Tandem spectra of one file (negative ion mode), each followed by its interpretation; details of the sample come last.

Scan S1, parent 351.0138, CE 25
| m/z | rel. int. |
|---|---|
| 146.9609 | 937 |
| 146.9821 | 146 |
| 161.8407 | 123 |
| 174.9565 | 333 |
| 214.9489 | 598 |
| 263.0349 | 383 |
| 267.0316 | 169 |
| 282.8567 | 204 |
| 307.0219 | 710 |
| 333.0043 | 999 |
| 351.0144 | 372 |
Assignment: The ion is C16H8NaO8-. Another ion of the same compound would help confirm this. The spectrum may be mixed. Eluted at 3.1 min.

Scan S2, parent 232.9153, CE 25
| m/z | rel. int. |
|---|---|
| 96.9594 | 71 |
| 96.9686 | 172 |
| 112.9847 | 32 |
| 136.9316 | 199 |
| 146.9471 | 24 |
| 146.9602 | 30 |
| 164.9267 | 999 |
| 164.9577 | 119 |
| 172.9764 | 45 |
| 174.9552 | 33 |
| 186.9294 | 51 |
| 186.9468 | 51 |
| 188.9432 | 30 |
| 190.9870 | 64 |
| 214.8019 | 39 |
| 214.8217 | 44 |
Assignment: Likely inorganic or metal-containing ion. Estimated probability 0.80. Eluted at 3.1 min.

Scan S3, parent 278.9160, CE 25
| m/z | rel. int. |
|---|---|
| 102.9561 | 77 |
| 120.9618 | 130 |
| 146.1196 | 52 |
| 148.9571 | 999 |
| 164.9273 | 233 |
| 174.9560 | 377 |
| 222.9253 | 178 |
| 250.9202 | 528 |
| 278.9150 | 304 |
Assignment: Likely inorganic or metal-containing ion. Estimated probability 0.80. Eluted at 3.1 min.

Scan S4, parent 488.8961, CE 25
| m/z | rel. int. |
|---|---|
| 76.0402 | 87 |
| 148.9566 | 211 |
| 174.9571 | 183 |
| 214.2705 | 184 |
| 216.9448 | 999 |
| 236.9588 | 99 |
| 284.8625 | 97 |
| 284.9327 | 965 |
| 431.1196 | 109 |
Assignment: Likely inorganic or metal-containing ion. Estimated probability 0.80. Eluted at 3.1 min.

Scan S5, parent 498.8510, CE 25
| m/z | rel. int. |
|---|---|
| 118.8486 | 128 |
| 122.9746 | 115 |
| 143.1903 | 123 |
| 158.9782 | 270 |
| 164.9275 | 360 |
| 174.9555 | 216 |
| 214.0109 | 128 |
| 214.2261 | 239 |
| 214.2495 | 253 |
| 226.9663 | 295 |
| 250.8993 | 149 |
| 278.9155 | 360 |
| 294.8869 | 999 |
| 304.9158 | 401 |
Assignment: Likely inorganic or metal-containing ion. Estimated probability 0.80. Eluted at 3.1 min.

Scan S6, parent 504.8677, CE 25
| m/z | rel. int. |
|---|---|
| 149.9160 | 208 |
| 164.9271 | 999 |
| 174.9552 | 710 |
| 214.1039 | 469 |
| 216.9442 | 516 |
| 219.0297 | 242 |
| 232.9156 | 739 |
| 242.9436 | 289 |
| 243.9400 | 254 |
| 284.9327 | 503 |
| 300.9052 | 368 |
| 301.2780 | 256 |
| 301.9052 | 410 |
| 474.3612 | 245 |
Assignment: Likely inorganic or metal-containing ion. Estimated probability 0.80. Eluted at 3.1 min.

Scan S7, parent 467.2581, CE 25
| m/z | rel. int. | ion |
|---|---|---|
| 131.1448 | 133 | C8H19O- |
| 174.9561 | 166 |  |
| 230.2140 | 158 | C13H28NO2- |
| 262.9369 | 951 |  |
| 321.2904 | 254 | C18H38N2NaO- |
| 353.2805 | 191 | C18H38N2NaO3- |
| 365.2828 | 999 | C21H37N2O3- |
| 399.2707 | 546 | C21H39N2O3S- |
| 421.2436 | 260 |  |
| 450.8903 | 171 |  |
Assignment: Ion formula probably C22H40N2NaO5S-. Another ion of the same compound would help confirm this. Estimated probability 0.65. Eluted at 3.2 min.

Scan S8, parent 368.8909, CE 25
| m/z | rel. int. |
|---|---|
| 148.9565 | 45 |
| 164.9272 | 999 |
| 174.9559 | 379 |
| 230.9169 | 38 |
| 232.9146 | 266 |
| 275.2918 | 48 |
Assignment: Likely inorganic or metal-containing ion. Estimated probability 0.80. Eluted at 3.2 min.

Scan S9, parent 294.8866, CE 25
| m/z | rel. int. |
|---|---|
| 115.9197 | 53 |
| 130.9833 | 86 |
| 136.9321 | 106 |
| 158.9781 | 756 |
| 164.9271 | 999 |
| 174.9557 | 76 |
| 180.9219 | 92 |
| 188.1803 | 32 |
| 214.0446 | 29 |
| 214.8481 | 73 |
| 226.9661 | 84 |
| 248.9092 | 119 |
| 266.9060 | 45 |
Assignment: Likely inorganic or metal-containing ion. Estimated probability 0.80. The spectrum may be mixed. Eluted at 3.2 min.

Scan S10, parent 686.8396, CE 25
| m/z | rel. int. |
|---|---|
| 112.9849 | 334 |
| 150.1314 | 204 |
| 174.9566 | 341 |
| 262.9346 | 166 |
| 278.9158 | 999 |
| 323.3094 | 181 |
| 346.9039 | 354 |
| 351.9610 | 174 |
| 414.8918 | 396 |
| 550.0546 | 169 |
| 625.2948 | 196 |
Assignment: Likely inorganic or metal-containing ion. Estimated probability 0.80. Eluted at 3.2 min.

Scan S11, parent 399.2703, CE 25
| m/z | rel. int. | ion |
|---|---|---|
| 148.9189 | 67 |  |
| 174.9559 | 84 |  |
| 194.9249 | 67 |  |
| 215.0773 | 77 |  |
| 215.0971 | 104 |  |
| 262.9380 | 411 |  |
| 292.8762 | 60 |  |
| 321.2929 | 631 | C20H37N2O- |
| 353.2830 | 226 | C20H37N2O3- |
| 365.2822 | 999 | C21H37N2O3- |
| 392.3268 | 59 |  |
| 399.2723 | 119 | precursor |
Assignment: C21H39N2O3S-; most likely C21H40N2O3S as [M-H]-. No structure assigned. Estimated probability 0.80. Eluted at 3.2 min.

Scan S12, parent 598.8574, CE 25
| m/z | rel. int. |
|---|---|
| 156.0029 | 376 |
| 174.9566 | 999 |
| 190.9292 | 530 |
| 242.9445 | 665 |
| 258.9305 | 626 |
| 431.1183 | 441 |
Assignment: Likely inorganic or metal-containing ion. Estimated probability 0.65. Eluted at 3.2 min.

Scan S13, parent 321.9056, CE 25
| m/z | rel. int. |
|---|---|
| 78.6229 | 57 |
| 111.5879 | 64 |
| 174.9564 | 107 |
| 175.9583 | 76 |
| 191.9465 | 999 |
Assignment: Likely inorganic or metal-containing ion. Estimated probability 0.80. Eluted at 3.2 min.

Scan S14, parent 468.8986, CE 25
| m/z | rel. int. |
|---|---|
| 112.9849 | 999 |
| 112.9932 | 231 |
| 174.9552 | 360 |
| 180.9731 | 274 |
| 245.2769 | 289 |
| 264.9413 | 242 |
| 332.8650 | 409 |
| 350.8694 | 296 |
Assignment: Likely inorganic or metal-containing ion. Estimated probability 0.80. Eluted at 3.3 min.

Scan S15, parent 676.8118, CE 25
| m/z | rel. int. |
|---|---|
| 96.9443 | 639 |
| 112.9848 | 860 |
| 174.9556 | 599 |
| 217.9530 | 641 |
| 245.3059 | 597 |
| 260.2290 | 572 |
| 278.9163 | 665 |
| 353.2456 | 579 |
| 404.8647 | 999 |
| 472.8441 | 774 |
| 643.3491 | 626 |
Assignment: Likely inorganic or metal-containing ion. Estimated probability 0.65. Eluted at 3.3 min.

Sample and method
Source: Homo sapiens
Acquired on: ABI Sciex 6600 TripleTOF
Sample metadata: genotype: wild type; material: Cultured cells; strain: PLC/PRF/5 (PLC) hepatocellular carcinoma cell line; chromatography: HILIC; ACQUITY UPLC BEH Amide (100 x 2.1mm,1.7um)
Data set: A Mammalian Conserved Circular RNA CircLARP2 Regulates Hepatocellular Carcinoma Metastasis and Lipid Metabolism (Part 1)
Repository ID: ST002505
